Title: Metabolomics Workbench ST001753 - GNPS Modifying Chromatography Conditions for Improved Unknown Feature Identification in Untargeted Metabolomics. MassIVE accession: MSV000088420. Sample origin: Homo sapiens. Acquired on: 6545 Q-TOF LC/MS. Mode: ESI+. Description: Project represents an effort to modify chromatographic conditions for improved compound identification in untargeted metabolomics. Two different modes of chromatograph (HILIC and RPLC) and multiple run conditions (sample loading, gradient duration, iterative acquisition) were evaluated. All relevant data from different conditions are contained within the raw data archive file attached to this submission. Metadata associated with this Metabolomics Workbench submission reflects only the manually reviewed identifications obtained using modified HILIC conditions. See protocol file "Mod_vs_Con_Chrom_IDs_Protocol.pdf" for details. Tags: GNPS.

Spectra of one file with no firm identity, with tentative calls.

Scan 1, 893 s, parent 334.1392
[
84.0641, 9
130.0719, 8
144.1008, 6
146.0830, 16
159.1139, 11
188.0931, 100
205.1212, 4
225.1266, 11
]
Candidate ion formulas, none certain: C16H20N3O5+ (54% of fragment height).

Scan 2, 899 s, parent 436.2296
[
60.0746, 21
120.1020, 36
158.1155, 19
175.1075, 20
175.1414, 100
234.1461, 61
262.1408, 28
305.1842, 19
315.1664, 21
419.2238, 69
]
Small ions: 120.1020 C5H14NO2+.

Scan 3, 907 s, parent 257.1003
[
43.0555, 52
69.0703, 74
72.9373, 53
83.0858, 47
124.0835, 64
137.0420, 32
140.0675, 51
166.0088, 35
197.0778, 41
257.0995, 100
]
Losses from the precursor: C2H4O2 to 197.0778. Small ions: 83.0858 C6H11+, 69.0703 C5H9+.

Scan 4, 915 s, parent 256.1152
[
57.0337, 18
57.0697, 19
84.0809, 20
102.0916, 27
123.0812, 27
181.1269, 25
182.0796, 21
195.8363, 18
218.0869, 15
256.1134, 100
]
Small ions: 102.0916 C5H12NO+, 84.0809 C5H10N+, 57.0697 C4H9+, 57.0337 C3H5O+.

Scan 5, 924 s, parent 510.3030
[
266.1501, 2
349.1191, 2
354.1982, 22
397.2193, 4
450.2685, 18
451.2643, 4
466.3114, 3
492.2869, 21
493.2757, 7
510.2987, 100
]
Losses from the precursor: NH3 to 493.2757, CO2 to 466.3114.

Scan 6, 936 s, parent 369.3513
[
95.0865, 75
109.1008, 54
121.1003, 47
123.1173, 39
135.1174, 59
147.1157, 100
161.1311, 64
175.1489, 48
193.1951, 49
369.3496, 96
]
Small ions: 123.1173 C9H15+, 121.1003 C9H13+, 109.1008 C8H13+.

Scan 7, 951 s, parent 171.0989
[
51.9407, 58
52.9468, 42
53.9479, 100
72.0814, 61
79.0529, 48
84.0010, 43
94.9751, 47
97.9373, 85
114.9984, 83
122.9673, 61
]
Unknown.

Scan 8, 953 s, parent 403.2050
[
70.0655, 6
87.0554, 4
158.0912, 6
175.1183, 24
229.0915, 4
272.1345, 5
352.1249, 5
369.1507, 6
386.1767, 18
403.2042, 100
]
Tentatively Asn-Asn-Arg, NC(=O)CC(N)C(=O)NC(CC(N)=O)C(=O)NC(CCCN=C(N)N)C(=O)O or a related isomer (C14H26N8O6, [M+H]+). Class: Polypeptides.
Structure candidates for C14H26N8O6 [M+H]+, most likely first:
Asn-Asn-Arg, NC(=O)CC(N)C(=O)NC(CC(N)=O)C(=O)NC(CCCN=C(N)N)C(=O)O: 0.59
none of these: 0.41
Peaks:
403.2042 C14H27N8O6+ precursor
386.1767 C14H24N7O6+ loss of NH3
272.1345 C10H18N5O4+
175.1183 C6H15N4O2+
158.0912 C6H12N3O2+
87.0554 C3H7N2O+
70.0655 C4H8N+

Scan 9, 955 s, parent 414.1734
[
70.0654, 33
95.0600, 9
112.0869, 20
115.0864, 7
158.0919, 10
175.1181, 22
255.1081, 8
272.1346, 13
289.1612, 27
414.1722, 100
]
Best ion formula, uncertain: C15H24N7O7+.
Peaks:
414.1722 C15H24N7O7+ precursor
289.1612 C10H21N6O4+
272.1346 C10H18N5O4+
255.1081 C10H15N4O4+
175.1181 C6H15N4O2+
158.0919 C6H12N3O2+
115.0864 C5H11N2O+
112.0869 C5H10N3+
95.0600 C5H7N2+
70.0654 C4H8N+

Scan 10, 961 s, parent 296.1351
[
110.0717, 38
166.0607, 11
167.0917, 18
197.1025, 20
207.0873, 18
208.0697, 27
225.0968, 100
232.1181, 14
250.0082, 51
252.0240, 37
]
Best ion formula, uncertain: C12H18N5O4+.
Structure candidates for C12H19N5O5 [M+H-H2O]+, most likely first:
CC(NC(=O)C(Cc1cnc[nH]1)NC(=O)C(N)CO)C(=O)O: 0.28
none of these: 0.72
Peaks:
232.1181 C11H14N5O+ loss of CH2O2 + H2O
225.0968 C9H13N4O3+ loss of C3H5NO
207.0873 C9H11N4O2+ loss of C3H7NO2
197.1025 C8H13N4O2+ loss of C4H5NO2
167.0917 C7H11N4O+
166.0607 C7H8N3O2+
110.0717 C5H8N3+

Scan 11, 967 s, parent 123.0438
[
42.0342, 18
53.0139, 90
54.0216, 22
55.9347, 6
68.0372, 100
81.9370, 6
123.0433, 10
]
Small ions: 53.0139 C2HN2+, 42.0342 C2H4N+.

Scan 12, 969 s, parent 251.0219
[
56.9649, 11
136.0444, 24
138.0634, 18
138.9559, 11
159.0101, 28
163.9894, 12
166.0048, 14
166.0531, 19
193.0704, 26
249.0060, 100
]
Candidate ion formulas, none certain: C10H8N2O4P+ (51% of fragment height). If right, neutral C10H7N2O4P, [M+H]+.

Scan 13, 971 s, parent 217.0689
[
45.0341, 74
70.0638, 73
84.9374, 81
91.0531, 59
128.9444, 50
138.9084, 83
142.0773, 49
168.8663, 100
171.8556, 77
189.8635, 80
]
Small ions: 45.0341 C2H5O+.

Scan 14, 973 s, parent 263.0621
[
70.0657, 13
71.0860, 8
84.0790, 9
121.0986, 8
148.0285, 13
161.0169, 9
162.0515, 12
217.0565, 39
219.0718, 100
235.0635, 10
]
Candidate ion formulas, none certain: C7H11N4O7+ (43% of fragment height). Losses from the precursor: CO2 to 219.0718, CH2O2 to 217.0565. Small ions: 70.0657 C4H8N+.

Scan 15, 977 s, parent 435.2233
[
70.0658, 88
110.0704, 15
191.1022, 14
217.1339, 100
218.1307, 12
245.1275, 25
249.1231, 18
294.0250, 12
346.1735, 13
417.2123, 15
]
Best ion formula, uncertain: C21H31N4O6+. Class: Polypeptides.
Peaks:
417.2123 C21H29N4O5+ loss of H2O
249.1231 C13H17N2O3+
245.1275 C14H17N2O2+
218.1307 C14H18O2+•
217.1339 C13H17N2O+
191.1022 C7H15N2O4+
110.0704 C5H8N3+
70.0658 C4H8N+

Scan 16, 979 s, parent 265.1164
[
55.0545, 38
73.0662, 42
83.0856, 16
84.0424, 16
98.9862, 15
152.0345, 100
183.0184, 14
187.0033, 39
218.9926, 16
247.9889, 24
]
The ion is C11H18N2NaO4+. Another ion of the same compound would help confirm this.

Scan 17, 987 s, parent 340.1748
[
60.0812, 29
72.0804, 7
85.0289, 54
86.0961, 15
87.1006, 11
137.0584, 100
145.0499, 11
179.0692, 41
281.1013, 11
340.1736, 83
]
Ion C17H26NO6+, likely [M+H]+ of C17H25NO6; structure open.
Structure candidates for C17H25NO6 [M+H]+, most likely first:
COc1cc(CCC(=O)OC(CC(=O)[O-])C[N+](C)(C)C)ccc1O (in silico): 0.16
none of these: 0.84
Peaks:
340.1736 C17H26NO6+ precursor
281.1013 C14H17O6+ loss of C3H9N
179.0692 C10H11O3+
145.0499 C6H9O4+
86.0961 C5H12N+
85.0289 C4H5O2+
72.0804 C4H10N+
60.0812 C3H10N+

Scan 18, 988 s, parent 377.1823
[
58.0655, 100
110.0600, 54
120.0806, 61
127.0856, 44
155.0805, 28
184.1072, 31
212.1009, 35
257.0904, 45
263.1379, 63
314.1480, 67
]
Ion C18H25N4O5+, likely [M+H]+ of C18H24N4O5; structure open.
Peaks:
314.1480 C17H20N3O3+ loss of CH5NO2
263.1379 C14H19N2O3+
257.0904 C14H13N2O3+
184.1072 C8H14N3O2+
155.0805 C7H11N2O2+
127.0856 C6H11N2O+
120.0806 C8H10N+
110.0600 C6H8NO+
58.0655 C3H8N+

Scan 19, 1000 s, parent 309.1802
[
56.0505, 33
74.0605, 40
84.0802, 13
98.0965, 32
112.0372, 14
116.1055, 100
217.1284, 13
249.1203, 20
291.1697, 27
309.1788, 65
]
The ion is C16H25N2O4+.

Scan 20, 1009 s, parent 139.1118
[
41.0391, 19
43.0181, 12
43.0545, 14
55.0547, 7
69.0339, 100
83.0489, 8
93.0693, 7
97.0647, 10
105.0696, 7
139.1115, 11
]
Likely Isophorone, CC1=CC(=O)CC(C)(C)C1 (C9H14O, [M+H]+). Class: Organooxygen compounds.
Structure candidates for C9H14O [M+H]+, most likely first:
Isophorone, CC1=CC(=O)CC(C)(C)C1: 0.74
3,4,5-trimethylcyclohex-2-en-1-one, CC1=CC(=O)CC(C)C1C: 0.10
4-ethyl-3,4-dimethylcyclopent-2-en-1-one, CCC1(C)CC(=O)C=C1C: 0.04
3,5,6-trimethylcyclohex-2-en-1-one, CC1=CC(=O)C(C)C(C)C1: 0.03
none of these: 0.09
Peaks:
139.1115 C9H15O+ precursor
105.0696 C8H9+ loss of CH6O
97.0647 C6H9O+ loss of C3H6
93.0693 C7H9+ loss of C2H6O
83.0489 C5H7O+ loss of C4H8
69.0339 C4H5O+ loss of C5H10
55.0547 C4H7+ loss of C5H8O
43.0545 C3H7+ loss of C6H8O
43.0181 C2H3O+ loss of C7H12
41.0391 C3H5+ loss of C6H10O

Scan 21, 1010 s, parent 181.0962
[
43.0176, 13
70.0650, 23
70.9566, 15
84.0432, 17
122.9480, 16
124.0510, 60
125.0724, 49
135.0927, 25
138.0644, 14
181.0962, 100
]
Best ion formula, uncertain: C9H13N2O2+. This spectrum alone may not be enough to confirm it.

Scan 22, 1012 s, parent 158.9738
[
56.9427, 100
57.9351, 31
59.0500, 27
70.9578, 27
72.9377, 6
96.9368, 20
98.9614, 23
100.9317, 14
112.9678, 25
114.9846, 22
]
Reads as inorganic or metal-containing ion.

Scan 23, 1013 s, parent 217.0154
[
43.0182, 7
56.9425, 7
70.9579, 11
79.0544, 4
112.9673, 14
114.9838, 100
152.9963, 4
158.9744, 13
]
Reads as inorganic or metal-containing ion.

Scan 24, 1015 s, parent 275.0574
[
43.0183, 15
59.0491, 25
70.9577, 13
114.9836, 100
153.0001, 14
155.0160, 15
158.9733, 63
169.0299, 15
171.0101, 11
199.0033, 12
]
Small ions: 59.0491 C3H7O+, 43.0183 C2H3O+.

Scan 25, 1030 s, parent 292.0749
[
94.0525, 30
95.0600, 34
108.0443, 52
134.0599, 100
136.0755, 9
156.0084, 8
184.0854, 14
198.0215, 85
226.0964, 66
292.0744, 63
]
Likely CC(=O)Nc1ccc(S(=O)(=O)Nc2ccccn2)cc1 (C13H13N3O3S, [M+H]+). Class: Benzene and substituted derivatives.
Structure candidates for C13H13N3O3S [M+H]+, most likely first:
CC(=O)Nc1ccc(S(=O)(=O)Nc2ccccn2)cc1: 0.82
none of these: 0.18
Peaks:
292.0744 C13H14N3O3S+ precursor
226.0964 C13H12N3O+ loss of H2O2S
198.0215 C8H8NO3S+ (piece *S(=O)(=O)c1ccc(NC(C)=O)cc1)
136.0755 C8H10NO+ (piece *c1ccc(NC(C)=O)cc1)
134.0599 C8H8NO+ (piece *c1ccc(NC(C)=O)cc1)
108.0443 C6H6NO+
95.0600 C5H7N2+ (piece *Nc1ccccn1)
94.0525 C5H6N2+•

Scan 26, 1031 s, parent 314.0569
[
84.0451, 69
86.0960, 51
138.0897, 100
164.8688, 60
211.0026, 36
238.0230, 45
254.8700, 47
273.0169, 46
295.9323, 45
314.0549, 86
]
The ion is C13H13N3NaO3S+. Another ion of the same compound would help confirm this.

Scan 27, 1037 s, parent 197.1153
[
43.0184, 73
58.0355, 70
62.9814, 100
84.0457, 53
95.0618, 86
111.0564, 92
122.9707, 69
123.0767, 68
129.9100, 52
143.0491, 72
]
Small ions: 43.0184 C2H3O+.

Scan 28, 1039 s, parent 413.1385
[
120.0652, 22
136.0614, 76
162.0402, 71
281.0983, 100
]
Small ions: 136.0614 C5H6N5+, 120.0652 C4H10NO3+.

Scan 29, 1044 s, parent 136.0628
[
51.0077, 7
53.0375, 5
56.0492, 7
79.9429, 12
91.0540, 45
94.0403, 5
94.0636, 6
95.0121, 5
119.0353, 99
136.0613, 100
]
Losses from the precursor: NH3 to 119.0353. Small ions: 91.0540 C7H7+, 56.0492 C3H6N+.

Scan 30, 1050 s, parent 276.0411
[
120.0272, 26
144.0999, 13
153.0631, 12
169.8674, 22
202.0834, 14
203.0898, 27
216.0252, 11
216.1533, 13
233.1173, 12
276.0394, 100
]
The ion is C10H11N3NaO3S+. Another ion of the same compound would help confirm this. Much of the strong signal is not assigned to this ion.

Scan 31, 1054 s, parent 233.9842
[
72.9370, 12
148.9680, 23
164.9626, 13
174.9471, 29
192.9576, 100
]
Reads as inorganic or metal-containing ion.

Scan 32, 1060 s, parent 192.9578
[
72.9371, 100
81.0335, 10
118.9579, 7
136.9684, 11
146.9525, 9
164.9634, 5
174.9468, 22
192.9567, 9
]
Reads as inorganic or metal-containing ion.

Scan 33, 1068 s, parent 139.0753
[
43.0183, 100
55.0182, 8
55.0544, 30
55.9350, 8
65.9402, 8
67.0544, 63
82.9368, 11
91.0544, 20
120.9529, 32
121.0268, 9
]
Best ion formula, uncertain: C8H11O2+. This spectrum alone may not be enough to confirm it.
Structure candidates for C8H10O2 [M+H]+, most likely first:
3-Acetyl-2,5-dimethylfuran, CC(=O)c1cc(C)oc1C: 0.26
2-Acetyl-3,5-dimethylfuran, CC(=O)c1oc(C)cc1C: 0.03
none of these: 0.71
Peaks:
91.0544 C7H7+ loss of CH4O2
67.0544 C5H7+ loss of C3H4O2
55.0544 C4H7+ loss of C4H4O2
55.0182 C3H3O+ loss of C5H8O
43.0183 C2H3O+ loss of C6H8O

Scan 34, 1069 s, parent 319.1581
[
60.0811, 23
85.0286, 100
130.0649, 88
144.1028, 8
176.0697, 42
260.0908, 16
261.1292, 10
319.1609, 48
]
Small ions: 130.0649 C9H8N+, 85.0286 C4H5O2+, 60.0811 C3H10N+.
